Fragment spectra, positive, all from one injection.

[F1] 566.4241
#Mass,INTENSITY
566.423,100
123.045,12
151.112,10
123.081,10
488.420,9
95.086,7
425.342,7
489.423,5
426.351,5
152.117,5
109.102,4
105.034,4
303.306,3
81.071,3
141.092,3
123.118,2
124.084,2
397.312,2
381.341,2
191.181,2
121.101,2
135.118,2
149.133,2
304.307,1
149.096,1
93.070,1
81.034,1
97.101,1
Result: Small ions: 141.092 C8H13O2+, 123.045 C7H7O2+, 109.102 C8H13+, 97.101 C7H13+, 95.086 C7H11+, 93.070 C7H9+, 81.071 C6H9+, 81.034 C5H5O+. No confident formula. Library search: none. It comes off at 1010 s.

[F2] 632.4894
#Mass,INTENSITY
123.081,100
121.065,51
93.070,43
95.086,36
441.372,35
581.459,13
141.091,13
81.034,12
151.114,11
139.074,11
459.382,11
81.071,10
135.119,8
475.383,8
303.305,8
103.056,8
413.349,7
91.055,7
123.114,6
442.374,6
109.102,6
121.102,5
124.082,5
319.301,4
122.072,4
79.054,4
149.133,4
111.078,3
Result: C38H66NO6+; most likely C38H62O6 as [M+NH4]+. No structure assigned. Estimated probability 0.87. It comes off at 1010 s.
Annotated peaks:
- 81.034 = C5H5O+
- 81.071 = C6H9+
- 91.055 = C7H7+
- 93.070 = C7H9+
- 95.086 = C7H11+
- 109.102 = C8H13+
- 121.065 = C8H9O+
- 123.081 = C8H11O+
- 141.091 = C8H13O2+
- 303.305 = C22H39+
- 319.301 = C22H39O+
- 441.372 = C30H49O2+
- 459.382 = C30H51O3+

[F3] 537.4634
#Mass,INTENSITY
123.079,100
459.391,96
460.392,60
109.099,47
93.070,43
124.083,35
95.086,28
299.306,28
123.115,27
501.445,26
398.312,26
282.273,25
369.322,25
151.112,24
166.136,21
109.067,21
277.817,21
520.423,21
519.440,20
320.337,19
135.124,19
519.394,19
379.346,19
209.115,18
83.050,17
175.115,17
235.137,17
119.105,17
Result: Mass differences fit 2 H2O to 501.445. Small ions: 95.086 C7H11+, 93.070 C7H9+, 83.050 C5H7O+. No confident formula. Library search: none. It comes off at 1014 s.

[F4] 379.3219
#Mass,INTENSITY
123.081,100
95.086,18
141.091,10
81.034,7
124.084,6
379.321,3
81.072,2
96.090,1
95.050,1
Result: Ion formula probably C24H43O3+. Estimated probability 0.66. It comes off at 1014 s.
Annotated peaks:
- 81.034 = C5H5O+
- 95.086 = C7H11+
- 123.081 = C8H11O+
- 141.091 = C8H13O2+
- 379.321 = precursor

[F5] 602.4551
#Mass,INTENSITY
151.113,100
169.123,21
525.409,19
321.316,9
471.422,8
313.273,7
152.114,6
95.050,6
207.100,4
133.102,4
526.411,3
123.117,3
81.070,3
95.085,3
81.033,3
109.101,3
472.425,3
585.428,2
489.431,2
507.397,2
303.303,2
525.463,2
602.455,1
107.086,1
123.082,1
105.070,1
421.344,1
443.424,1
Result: Small ions: 95.050 C6H7O+. Candidate ion formulas, none certain: C35H60N3O5+ (score 0.45, explains 92%). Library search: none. It comes off at 1015 s.

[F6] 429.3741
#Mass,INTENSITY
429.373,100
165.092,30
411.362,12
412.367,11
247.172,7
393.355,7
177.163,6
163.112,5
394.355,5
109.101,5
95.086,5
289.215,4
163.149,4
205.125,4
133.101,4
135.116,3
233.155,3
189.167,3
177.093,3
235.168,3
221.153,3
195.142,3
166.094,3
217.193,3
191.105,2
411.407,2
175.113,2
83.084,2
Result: C29H49O2+; most likely C29H48O2 as [M+H]+. No structure assigned. Estimated probability 0.71. It comes off at 1016 s.
Candidates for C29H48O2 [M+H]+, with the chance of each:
- 7% Stigmastane-3,6-dione, CCC(CCC(C)C1CCC2C3CC(=O)C4CC(=O)CCC4(C)C3CCC12C)C(C)C
- 7% CCC(CCC(C)C1CCC2C3C(=O)C=C4CC(O)CCC4(C)C3CCC12C)C(C)C
- 6% CC(C)CCCC(C)C1CCC2C3CC=C4CC(CC(=O)O)CCC4(C)C3CCC12C
- 80% other
Annotated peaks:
- 95.086 = C7H11+
- 109.101 = C8H13+
- 163.112 = C11H15O+
- 165.092 = C10H13O2+
- 175.113 = C12H15O+
- 205.125 = C13H17O2+
- 221.153 = C14H21O2+
- 233.155 = C15H21O2+
- 247.172 = C16H23O2+
- 393.355 = C29H45+ loss of 2 H2O
- 411.362 = C29H47O+ loss of H2O
- 429.373 = precursor

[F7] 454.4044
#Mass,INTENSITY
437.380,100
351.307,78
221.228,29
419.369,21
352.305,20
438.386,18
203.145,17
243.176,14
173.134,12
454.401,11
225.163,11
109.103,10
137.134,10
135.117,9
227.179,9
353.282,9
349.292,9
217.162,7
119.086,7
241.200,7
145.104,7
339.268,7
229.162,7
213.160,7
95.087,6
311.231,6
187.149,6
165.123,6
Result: Ion formula probably C31H52NO+. Estimated probability 0.84. It comes off at 1017 s.
Annotated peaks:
- 119.086 = C9H11+
- 137.134 = C10H17+
- 173.134 = C13H17+
- 187.149 = C14H19+
- 203.145 = C14H19O+
- 221.228 = C16H29+
- 227.179 = C17H23+
- 243.176 = C17H23O+
- 339.268 = C24H35O+
- 351.307 = C26H39+
- 419.369 = C31H47+ loss of H2O + NH3
- 437.380 = C31H49O+ loss of NH3
- 438.386 = C31H50O+•
- 454.401 = precursor

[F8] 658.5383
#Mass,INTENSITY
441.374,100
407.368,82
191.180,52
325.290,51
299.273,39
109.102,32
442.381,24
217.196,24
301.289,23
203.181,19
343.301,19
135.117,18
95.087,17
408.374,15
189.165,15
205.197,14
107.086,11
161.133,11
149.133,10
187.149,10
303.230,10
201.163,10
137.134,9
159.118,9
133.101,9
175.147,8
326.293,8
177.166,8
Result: Ion formula probably C41H72NO5+. Estimated probability 0.52. It comes off at 1020 s.
Annotated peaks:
- 95.087 = C7H11+
- 107.086 = C8H11+
- 109.102 = C8H13+
- 137.134 = C10H17+
- 177.166 = C13H21+
- 187.149 = C14H19+
- 189.165 = C14H21+
- 191.180 = C14H23+
- 201.163 = C15H21+
- 203.181 = C15H23+
- 205.197 = C15H25+
- 217.196 = C16H25+
- 299.273 = C22H35+
- 301.289 = C22H37+
- 325.290 = C24H37+
- 343.301 = C24H39O+
- 407.368 = C30H47+
- 408.374 = C30H48+•
- 441.374 = C30H49O2+
- 442.381 = C30H50O2+•

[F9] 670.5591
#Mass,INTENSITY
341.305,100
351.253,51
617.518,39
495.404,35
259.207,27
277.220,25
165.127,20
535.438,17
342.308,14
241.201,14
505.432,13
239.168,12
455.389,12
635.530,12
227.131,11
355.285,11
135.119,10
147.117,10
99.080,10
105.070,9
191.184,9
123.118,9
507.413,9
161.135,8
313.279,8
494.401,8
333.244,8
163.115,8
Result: Small ions: 105.070 C8H9+. No confident formula. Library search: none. It comes off at 1021 s.

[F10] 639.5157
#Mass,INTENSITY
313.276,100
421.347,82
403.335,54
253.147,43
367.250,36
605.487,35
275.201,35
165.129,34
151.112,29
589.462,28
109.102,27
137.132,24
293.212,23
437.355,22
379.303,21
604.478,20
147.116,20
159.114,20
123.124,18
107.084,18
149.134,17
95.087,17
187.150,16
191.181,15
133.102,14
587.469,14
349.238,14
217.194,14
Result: Mass differences fit H2O + NH3 to 604.478. Small ions: 165.129 C11H17O+, 109.102 C8H13+, 95.087 C7H11+. No confident formula. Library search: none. It comes off at 1022 s.

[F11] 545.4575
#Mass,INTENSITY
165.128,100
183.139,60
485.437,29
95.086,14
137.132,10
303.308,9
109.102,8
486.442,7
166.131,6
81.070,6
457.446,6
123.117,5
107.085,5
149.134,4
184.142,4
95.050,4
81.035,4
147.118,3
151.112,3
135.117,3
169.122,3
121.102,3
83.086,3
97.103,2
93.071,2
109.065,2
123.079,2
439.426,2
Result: Ion formula probably C35H61O4+. Estimated probability 0.54. It comes off at 1023 s.
Annotated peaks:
- 81.035 = C5H5O+
- 81.070 = C6H9+
- 95.050 = C6H7O+
- 95.086 = C7H11+
- 107.085 = C8H11+
- 109.102 = C8H13+
- 137.132 = C10H17+
- 165.128 = C11H17O+
- 183.139 = C11H19O2+
- 485.437 = C33H57O2+ loss of C2H4O2

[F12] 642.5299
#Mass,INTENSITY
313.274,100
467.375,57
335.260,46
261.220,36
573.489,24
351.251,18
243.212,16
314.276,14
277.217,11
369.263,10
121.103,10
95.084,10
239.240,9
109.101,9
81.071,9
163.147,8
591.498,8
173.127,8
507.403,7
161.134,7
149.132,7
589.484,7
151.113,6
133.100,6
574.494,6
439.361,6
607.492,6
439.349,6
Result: C37H72NO7+; most likely C37H68O7 as [M+NH4]+. No structure assigned. This scan alone may not settle the call. Estimated probability 0.77. It comes off at 1023 s.
Annotated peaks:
- 81.071 = C6H9+
- 109.101 = C8H13+
- 151.113 = C10H15O+
- 243.212 = C18H27+
- 277.217 = C18H29O2+
- 313.274 = C19H37O3+
- 335.260 = C21H35O3+
- 369.263 = C21H37O5+
- 467.375 = C28H51O5+
- 589.484 = C37H65O5+ loss of 2 H2O + NH3
- 607.492 = C37H67O6+ loss of H2O + NH3

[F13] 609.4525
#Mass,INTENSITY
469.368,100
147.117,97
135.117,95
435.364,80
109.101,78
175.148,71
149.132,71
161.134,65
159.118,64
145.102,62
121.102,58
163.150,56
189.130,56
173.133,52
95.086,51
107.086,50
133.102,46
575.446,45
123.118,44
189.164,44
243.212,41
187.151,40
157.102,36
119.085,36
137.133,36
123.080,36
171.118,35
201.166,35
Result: Ion formula probably C39H61O5+. Estimated probability 0.65. It comes off at 1025 s.
Annotated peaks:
- 95.086 = C7H11+
- 107.086 = C8H11+
- 109.101 = C8H13+
- 119.085 = C9H11+
- 123.080 = C8H11O+
- 137.133 = C10H17+
- 145.102 = C11H13+
- 157.102 = C12H13+
- 171.118 = C13H15+
- 173.133 = C13H17+
- 189.164 = C14H21+
- 243.212 = C18H27+
- 435.364 = C31H47O+
- 469.368 = C31H49O3+

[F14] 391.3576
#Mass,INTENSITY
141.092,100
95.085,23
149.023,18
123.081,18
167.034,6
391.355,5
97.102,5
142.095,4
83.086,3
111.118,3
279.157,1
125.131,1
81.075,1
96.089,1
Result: Ion formula probably C26H47O2+. This ion alone may not settle the call. Estimated probability 0.51. It comes off at 1027 s.
Annotated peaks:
- 95.085 = C7H11+
- 97.102 = C7H13+
- 123.081 = C8H11O+
- 141.092 = C8H13O2+
- 391.355 = precursor

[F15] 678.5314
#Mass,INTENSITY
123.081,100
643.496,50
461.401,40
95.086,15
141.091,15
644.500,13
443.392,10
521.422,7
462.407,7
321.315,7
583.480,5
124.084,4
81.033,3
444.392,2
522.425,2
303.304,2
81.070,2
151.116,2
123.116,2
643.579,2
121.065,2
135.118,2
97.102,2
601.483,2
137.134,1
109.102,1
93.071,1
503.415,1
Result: Ion formula probably C38H73NNaO7+. This ion alone may not settle the call. Estimated probability 0.85. It comes off at 1029 s.
Annotated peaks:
- 95.086 = C7H11+
- 123.081 = C8H11O+
- 141.091 = C8H13O2+

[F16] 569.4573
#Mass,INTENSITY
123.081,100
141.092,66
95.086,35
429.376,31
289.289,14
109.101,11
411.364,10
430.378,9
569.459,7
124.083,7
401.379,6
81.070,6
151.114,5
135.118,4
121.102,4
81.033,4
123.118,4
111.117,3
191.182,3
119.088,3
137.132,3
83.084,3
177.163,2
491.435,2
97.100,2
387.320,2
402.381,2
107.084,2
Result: Small ions: 141.092 C8H13O2+, 109.101 C8H13+, 95.086 C7H11+, 81.070 C6H9+. No confident formula. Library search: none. It comes off at 1031 s.

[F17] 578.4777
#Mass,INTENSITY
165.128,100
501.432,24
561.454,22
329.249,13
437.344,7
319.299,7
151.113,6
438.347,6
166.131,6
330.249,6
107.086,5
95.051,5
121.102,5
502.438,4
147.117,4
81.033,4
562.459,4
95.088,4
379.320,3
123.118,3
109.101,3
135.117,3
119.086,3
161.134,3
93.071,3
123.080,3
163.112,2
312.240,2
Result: Ion formula probably C35H64NO5+. Estimated probability 0.87. It comes off at 1033 s.
Annotated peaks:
- 95.051 = C6H7O+
- 107.086 = C8H11+
- 151.113 = C10H15O+
- 165.128 = C11H17O+
- 319.299 = C22H39O+
- 501.432 = C33H57O3+ loss of C2H7NO2
- 561.454 = C35H61O5+ loss of NH3

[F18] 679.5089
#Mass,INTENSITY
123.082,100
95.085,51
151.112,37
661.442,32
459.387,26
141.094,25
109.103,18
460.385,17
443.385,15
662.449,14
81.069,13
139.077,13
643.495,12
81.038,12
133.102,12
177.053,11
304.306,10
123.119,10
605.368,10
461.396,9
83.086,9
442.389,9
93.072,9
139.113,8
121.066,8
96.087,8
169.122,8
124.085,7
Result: Ion formula probably C42H67N2O5+. This ion alone may not settle the call. Estimated probability 0.63. It comes off at 1033 s.
Annotated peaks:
- 81.069 = C6H9+
- 83.086 = C6H11+
- 95.085 = C7H11+
- 121.066 = C8H9O+
- 123.082 = C8H11O+
- 139.113 = C9H15O+
- 151.112 = C10H15O+
- 169.122 = C10H17O2+
- 442.389 = C26H52NO4+
- 443.385 = C25H51N2O4+
- 459.387 = C30H51O3+
- 460.385 = C32H48N2+•
- 461.396 = C25H53N2O5+

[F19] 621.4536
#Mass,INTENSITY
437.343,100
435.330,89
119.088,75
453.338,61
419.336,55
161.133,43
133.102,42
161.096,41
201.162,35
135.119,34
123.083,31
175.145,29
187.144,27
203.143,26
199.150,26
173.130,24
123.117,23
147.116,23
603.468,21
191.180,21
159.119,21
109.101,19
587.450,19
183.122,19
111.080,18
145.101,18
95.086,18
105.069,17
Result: Composition C40H61O5+; not identified further. This ion alone may not settle the call. It comes off at 1034 s.

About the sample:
Source given for the study: eudicotyledons
Mass spectrometer: Maxis II q-TOF
Preparation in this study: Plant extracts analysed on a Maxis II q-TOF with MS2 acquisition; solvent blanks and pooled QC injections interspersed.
Project: Various plant parts
Keywords: Euphorbia, LC-MS
